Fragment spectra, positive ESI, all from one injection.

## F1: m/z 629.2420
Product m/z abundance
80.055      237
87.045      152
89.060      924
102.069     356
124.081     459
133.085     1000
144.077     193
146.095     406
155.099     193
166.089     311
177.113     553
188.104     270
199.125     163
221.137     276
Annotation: By mass alone: 89.060 C4H9O2+, 87.045 C4H7O2+. Commonly read as 89.060 (polyethylene glycol unit), though other structures fit. It comes off at 4.4 min.

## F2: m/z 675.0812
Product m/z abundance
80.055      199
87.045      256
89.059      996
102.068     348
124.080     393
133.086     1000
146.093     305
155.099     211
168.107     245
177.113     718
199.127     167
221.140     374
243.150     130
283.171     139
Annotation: By mass alone: 89.059 C4H9O2+, 87.045 C4H7O2+. Commonly read as 89.059 (polyethylene glycol unit), though other structures fit. It comes off at 4.4 min.

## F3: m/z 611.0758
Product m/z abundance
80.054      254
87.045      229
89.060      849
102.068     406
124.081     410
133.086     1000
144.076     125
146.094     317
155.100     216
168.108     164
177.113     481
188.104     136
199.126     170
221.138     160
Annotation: By mass alone: 144.076 C5H10N3O2+, 89.060 C4H9O2+, 87.045 C4H7O2+. Commonly read as 89.060 (polyethylene glycol unit), though other structures fit. It comes off at 4.4 min.

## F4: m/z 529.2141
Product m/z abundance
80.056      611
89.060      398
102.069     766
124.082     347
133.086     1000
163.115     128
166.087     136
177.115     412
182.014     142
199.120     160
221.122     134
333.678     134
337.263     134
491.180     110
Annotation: By mass alone: 89.060 C4H9O2+. Commonly read as 89.060 (polyethylene glycol unit), though other structures fit. It comes off at 4.4 min.

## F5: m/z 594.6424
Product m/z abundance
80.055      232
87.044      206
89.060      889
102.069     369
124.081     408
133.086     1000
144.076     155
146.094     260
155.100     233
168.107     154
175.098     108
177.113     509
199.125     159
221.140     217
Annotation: By mass alone: 89.060 C4H9O2+, 87.044 C4H7O2+. Commonly read as 89.060 (polyethylene glycol unit), though other structures fit. It comes off at 4.4 min.

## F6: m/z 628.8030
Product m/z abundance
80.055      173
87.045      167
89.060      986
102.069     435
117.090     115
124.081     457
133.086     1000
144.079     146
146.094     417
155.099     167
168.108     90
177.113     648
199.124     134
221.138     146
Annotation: By mass alone: 89.060 C4H9O2+, 87.045 C4H7O2+. Commonly read as 89.060 (polyethylene glycol unit), though other structures fit. It comes off at 4.4 min.

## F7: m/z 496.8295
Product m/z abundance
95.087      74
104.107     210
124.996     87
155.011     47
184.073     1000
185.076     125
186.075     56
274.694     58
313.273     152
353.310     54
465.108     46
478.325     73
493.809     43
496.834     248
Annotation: By mass alone: 104.107 C5H14NO+, 95.087 C7H11+. Commonly read as 104.107 (choline), though other structures fit. It comes off at 6.4 min.

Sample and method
Source: Homo sapiens
Acquired on: impact
Method: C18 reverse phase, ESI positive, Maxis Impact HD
Extract: ethanol-water (9:1)
Material: feces
Time: day 18
Clinical group: healthy
Data set: Malawi Legume Study
